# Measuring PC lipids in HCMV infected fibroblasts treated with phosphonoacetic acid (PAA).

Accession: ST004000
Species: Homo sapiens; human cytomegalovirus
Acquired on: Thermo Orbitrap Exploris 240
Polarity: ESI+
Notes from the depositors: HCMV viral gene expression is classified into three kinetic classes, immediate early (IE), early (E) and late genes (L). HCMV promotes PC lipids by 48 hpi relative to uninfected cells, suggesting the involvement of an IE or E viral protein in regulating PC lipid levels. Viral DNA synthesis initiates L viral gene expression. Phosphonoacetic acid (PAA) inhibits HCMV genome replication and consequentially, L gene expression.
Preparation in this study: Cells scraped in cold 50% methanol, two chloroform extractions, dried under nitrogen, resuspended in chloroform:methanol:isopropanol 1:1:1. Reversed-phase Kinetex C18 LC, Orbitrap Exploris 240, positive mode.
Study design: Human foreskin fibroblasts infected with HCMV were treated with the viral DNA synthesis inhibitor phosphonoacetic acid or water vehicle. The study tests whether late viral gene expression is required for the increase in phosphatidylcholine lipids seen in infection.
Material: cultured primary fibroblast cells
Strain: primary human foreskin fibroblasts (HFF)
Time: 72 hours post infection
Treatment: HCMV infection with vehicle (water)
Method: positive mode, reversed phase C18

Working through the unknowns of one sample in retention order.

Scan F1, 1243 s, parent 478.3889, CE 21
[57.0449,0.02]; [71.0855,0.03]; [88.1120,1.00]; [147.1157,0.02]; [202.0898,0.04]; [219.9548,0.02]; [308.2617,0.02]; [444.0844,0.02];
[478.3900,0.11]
Tentative composition C29H52NO4+. Class: Steroids and steroid derivatives.
Fragment ions: 478.3900 C29H52NO4+ (precursor); 88.1120 C5H14N+

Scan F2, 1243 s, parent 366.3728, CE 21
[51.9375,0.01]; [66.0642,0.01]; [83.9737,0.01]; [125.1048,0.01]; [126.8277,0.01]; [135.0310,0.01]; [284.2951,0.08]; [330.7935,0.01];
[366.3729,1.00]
Tentative composition C24H48NO+.
Fragment ions: 366.3729 C24H48NO+ (precursor); 284.2951 C18H38NO+
Chance of each structure for C24H47NO [M+H]+: N-cyclohexyloctadecanamide, CCCCCCCCCCCCCCCCCC(=O)NC1CCCCC1 12%; other 88%

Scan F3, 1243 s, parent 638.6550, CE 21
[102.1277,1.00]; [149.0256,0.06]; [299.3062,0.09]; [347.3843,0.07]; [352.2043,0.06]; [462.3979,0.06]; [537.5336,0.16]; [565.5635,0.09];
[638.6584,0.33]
Ranked ion formulas (unconfirmed): C40H84N3O2+, score 0.15. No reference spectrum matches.

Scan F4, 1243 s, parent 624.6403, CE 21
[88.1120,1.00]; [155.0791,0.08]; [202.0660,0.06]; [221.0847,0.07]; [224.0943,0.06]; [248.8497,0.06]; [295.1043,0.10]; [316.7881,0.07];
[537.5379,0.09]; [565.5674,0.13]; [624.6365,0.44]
Precursor loses C3H9N to 565.5674. Ranked ion formulas (unconfirmed): C39H82N3O2+, score 0.12. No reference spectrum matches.

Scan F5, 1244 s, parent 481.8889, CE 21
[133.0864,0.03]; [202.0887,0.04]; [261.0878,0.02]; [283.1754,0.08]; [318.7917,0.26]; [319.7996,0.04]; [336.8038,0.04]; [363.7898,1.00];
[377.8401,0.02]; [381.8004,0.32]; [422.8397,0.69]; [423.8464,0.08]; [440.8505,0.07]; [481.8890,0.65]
Likely inorganic or metal-containing ion.

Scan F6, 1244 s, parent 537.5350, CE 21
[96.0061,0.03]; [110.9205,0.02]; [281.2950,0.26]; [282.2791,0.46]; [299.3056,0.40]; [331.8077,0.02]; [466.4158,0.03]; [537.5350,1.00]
Likely N-[2-(hexadecanoylamino)ethyl]hexadecanamide, CCCCCCCCCCCCCCCC(=O)NCCNC(=O)CCCCCCCCCCCCCCC or a close isomer (C34H68N2O2, [M+H]+). Class: Fatty Acyls.
Fragment ions: 537.5350 C34H69N2O2+ (precursor); 299.3056 C18H39N2O+; 282.2791 C18H36NO+; 281.2950 C18H37N2+
Chance of each structure for C34H68N2O2 [M+H]+: N-[2-(hexadecanoylamino)ethyl]hexadecanamide, CCCCCCCCCCCCCCCC(=O)NCCNC(=O)CCCCCCCCCCCCCCC 72%; 2-hexyl-N-[2-(2-hexyldecanoylamino)ethyl]decanamide, CCCCCCCCC(CCCCCC)C(=O)NCCNC(=O)C(CCCCCC)CCCCCCCC 4%; other 24%

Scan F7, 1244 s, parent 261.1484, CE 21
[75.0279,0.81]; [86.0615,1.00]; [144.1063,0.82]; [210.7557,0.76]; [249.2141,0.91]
Composition C16H21O3+; not identified further. This ion alone may not settle the call. Much of the strong signal is not assigned to this ion.

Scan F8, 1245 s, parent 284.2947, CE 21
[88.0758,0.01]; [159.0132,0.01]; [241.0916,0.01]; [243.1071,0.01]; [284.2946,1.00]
Composition C18H38NO+; not identified further. Possibly formed in the source.

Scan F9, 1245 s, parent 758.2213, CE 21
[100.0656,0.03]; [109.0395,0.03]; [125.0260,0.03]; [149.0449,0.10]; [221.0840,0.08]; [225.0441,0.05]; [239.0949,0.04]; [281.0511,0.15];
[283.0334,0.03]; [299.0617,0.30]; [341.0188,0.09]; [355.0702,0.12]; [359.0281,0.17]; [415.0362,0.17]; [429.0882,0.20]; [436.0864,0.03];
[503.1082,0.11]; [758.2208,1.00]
Formula: undetermined. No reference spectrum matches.

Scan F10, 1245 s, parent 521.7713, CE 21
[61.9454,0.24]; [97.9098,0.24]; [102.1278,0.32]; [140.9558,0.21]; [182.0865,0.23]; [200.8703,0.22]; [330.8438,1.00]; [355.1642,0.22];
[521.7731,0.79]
Likely inorganic or metal-containing ion.

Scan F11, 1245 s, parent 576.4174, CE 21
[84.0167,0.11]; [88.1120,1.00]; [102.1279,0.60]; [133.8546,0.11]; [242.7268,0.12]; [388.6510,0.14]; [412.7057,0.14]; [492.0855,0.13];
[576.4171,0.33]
Formula: undetermined. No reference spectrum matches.

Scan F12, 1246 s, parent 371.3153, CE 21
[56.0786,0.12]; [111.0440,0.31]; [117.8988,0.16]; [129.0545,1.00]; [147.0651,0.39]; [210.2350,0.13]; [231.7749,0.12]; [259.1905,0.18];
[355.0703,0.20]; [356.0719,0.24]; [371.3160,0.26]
[M+H]+ of C22H42O4, probably Di(2-ethylhexyl) adipate, CCCCC(CC)COC(=O)CCCCC(=O)OCC(CC)CCCC. Class: Fatty Acyls.
Fragment ions: 371.3160 C22H43O4+ (precursor); 259.1905 C14H27O4+ (piece *OC(=O)CCCCC(=O)OCC(CC)CCCC); 147.0651 C6H11O4+; 129.0545 C6H9O3+; 111.0440 C6H7O2+
Chance of each structure for C22H42O4 [M+H]+: Di(2-ethylhexyl) adipate, CCCCC(CC)COC(=O)CCCCC(=O)OCC(CC)CCCC 86%; Dioctyl adipate, CCCCCCCCOC(=O)CCCCC(=O)OCCCCCCCC 3%; other 11%

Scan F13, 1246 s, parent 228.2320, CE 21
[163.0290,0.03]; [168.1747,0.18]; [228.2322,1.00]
Composition C14H30NO+; not identified further. This scan alone may not settle the call.
Fragment ions: 228.2322 C14H30NO+ (precursor); 168.1747 C11H22N+

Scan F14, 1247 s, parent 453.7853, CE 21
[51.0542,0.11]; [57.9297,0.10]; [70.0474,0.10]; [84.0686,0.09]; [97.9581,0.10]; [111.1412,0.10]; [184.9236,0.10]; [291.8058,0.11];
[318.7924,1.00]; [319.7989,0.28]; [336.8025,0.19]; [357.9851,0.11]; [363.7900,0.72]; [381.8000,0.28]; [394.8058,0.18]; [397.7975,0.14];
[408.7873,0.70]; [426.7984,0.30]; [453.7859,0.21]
Likely inorganic or metal-containing ion.

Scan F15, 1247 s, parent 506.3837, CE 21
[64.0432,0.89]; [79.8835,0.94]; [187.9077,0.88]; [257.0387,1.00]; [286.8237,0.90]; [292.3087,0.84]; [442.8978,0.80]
Tentative composition C30H52NO5+. This scan alone may not settle the call. Much of the strong signal is not assigned to this ion.

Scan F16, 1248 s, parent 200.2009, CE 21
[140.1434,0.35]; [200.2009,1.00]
Ion C12H26NO+, likely [M+H]+ of C12H25NO; structure open.
Fragment ions: 200.2009 C12H26NO+ (precursor); 140.1434 C9H18N+

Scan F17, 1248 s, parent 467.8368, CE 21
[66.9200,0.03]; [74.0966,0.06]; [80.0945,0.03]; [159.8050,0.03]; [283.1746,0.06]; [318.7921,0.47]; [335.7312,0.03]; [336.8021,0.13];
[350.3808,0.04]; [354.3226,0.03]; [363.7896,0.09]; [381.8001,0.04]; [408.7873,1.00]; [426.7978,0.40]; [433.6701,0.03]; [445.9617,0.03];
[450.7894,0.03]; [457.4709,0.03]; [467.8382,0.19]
Likely inorganic or metal-containing ion.

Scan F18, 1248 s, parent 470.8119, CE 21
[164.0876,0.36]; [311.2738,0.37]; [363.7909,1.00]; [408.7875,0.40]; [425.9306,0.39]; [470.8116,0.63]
Likely inorganic or metal-containing ion.

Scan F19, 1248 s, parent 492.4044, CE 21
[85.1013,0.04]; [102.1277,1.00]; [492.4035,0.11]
Tentative composition C30H54NO4+. This scan alone may not settle the call.
Fragment ions: 492.4035 C30H54NO4+ (precursor); 85.1013 C6H13+
